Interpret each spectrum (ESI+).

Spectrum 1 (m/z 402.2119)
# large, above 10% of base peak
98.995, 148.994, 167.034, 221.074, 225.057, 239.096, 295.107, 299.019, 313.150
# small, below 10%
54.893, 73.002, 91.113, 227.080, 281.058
Reads as siloxane background ion. This scan alone may not settle the call. Confidence 0.93. Retention time: 53.1 min.

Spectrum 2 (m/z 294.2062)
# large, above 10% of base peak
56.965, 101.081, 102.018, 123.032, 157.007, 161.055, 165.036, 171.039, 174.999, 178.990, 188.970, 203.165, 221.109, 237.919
Best ion formula, uncertain: C17H28NO3+. Much of the strong signal is not assigned to this ion. Retention time: 53.1 min.

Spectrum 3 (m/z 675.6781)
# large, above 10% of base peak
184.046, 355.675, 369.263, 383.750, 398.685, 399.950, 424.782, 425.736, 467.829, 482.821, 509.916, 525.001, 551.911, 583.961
Reads as inorganic or metal-containing ion. Confidence 0.65. Retention time: 53.1 min.

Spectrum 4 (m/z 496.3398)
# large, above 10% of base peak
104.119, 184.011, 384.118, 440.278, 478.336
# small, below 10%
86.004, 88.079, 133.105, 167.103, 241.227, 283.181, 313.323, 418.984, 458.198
Best ion formula, uncertain: C24H51NO7P+. This scan alone may not settle the call. Much of the strong signal is not assigned to this ion. Retention time: 53.1 min.

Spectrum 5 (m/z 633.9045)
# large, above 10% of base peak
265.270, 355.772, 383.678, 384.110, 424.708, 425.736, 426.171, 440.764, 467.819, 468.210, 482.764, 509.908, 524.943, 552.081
Reads as inorganic or metal-containing ion. Confidence 0.65. Retention time: 53.1 min.

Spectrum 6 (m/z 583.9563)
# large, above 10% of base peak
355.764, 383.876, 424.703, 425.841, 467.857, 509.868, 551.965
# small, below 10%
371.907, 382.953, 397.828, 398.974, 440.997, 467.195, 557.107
Reads as inorganic or metal-containing ion. Confidence 0.65. Retention time: 53.1 min.

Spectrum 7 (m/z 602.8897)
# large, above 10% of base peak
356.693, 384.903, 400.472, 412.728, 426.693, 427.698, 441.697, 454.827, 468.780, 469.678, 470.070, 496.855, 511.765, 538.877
Reads as inorganic or metal-containing ion. Confidence 0.65. Retention time: 53.1 min.

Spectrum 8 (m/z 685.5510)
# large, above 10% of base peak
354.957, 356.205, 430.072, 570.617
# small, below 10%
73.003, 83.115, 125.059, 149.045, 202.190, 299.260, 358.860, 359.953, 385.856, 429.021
Formula: undetermined. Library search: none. Retention time: 53.1 min.

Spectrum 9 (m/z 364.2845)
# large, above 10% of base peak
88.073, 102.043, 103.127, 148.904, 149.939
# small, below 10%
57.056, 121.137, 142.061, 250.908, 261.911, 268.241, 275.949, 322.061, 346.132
Best ion formula, uncertain: C22H38NO3+. Much of the strong signal is not assigned to this ion. Retention time: 53.1 min.

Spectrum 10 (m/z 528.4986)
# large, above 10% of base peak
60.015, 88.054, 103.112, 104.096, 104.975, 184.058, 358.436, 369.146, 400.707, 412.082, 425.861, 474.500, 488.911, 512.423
Best ion formula, uncertain: C32H66NO4+. Much of the strong signal is not assigned to this ion. Retention time: 53.1 min.

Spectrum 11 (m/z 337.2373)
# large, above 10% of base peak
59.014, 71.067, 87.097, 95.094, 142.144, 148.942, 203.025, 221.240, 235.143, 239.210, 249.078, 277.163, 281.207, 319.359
Best ion formula, uncertain: C20H33O4+. Much of the strong signal is not assigned to this ion. Retention time: 53.1 min.

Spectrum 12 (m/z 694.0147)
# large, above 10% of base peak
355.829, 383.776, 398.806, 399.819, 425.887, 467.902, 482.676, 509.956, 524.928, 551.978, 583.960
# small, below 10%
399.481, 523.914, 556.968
Reads as inorganic or metal-containing ion. Confidence 0.65. Retention time: 53.1 min.

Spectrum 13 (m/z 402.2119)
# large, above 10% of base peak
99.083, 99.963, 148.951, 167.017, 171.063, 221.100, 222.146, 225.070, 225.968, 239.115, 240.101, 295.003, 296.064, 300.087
Reads as siloxane background ion. This scan alone may not settle the call. Confidence 0.93. Retention time: 53.1 min.

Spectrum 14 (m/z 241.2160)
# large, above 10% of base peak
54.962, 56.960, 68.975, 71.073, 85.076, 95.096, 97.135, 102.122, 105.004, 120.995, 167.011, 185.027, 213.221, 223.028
Losses from the precursor: CO to 213.221. Formula: undetermined. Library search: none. Retention time: 53.1 min.

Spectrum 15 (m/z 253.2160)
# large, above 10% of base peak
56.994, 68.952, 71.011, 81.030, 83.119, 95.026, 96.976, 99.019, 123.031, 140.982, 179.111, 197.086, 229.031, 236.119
Formula: undetermined. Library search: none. Retention time: 53.1 min.

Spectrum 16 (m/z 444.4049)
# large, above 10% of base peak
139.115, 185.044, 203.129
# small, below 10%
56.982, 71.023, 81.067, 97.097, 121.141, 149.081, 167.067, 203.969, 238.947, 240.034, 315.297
Best ion formula, uncertain: C26H54NO4+. Retention time: 53.1 min.

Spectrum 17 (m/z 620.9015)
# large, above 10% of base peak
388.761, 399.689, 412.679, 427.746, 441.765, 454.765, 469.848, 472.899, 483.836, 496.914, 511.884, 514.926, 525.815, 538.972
Reads as inorganic or metal-containing ion. Confidence 0.65. Retention time: 53.1 min.

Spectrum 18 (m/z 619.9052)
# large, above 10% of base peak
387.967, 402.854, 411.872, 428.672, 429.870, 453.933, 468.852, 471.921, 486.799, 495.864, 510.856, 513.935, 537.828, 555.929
Reads as inorganic or metal-containing ion. Confidence 0.65. Retention time: 53.1 min.

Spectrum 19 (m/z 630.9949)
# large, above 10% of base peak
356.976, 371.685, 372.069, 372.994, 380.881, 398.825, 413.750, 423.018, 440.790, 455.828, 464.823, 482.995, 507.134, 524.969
Reads as inorganic or metal-containing ion. Confidence 0.65. Retention time: 53.1 min.

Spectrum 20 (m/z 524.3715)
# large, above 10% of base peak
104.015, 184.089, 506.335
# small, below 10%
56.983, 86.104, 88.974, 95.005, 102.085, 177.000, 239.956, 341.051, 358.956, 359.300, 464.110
Best ion formula, uncertain: C26H55NO7P+. Confidence 0.85. Retention time: 53.1 min.

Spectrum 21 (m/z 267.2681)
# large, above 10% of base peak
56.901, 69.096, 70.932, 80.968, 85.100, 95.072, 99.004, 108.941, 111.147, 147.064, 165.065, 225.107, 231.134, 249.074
Formula: undetermined. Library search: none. Retention time: 53.1 min.

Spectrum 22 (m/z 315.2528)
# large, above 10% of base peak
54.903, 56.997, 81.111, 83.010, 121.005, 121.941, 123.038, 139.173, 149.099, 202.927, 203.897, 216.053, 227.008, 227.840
Best ion formula, uncertain: C18H35O4+. Much of the strong signal is not assigned to this ion. Retention time: 53.1 min.

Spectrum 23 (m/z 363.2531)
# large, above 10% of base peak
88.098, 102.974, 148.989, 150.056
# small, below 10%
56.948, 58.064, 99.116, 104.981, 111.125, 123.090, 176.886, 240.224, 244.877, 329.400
Best ion formula, uncertain: C22H35O4+. Much of the strong signal is not assigned to this ion. Retention time: 53.1 min.

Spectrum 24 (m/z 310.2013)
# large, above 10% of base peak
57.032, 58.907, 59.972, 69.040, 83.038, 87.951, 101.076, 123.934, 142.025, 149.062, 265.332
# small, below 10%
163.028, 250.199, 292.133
Best ion formula, uncertain: C17H28NO4+. Much of the strong signal is not assigned to this ion. Retention time: 53.1 min.

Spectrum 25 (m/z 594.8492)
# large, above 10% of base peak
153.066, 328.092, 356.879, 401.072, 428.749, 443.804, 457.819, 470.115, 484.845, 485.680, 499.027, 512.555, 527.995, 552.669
Reads as inorganic or metal-containing ion. Confidence 0.65. Retention time: 53.1 min.

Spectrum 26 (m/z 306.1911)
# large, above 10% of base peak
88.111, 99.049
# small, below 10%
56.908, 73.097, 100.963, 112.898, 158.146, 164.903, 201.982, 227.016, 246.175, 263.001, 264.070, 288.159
Best ion formula, uncertain: C14H28NO6+. This scan alone may not settle the call. Much of the strong signal is not assigned to this ion. Retention time: 53.1 min.

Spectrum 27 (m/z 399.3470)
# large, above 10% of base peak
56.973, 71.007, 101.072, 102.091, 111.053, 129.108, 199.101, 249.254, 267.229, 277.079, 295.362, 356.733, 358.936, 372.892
Formula: undetermined. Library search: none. Retention time: 53.1 min.

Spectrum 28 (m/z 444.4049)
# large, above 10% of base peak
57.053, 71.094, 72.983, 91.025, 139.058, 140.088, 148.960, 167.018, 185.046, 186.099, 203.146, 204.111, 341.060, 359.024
Best ion formula, uncertain: C26H54NO4+. Much of the strong signal is not assigned to this ion. Retention time: 53.1 min.

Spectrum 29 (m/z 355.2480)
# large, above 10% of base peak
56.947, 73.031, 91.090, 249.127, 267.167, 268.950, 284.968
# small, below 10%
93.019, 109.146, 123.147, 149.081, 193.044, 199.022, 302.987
Best ion formula, uncertain: C20H35O5+. This ion alone may not settle the call. Much of the strong signal is not assigned to this ion. Retention time: 53.1 min.

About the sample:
Organism: Homo sapiens
Mass spectrometer: Orbitrap Eclipse
Run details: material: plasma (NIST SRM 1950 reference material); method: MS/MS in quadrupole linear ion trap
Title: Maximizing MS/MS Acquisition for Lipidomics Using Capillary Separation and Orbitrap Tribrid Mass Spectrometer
Tags: lipidomics, nanoLC, tribrid instrument
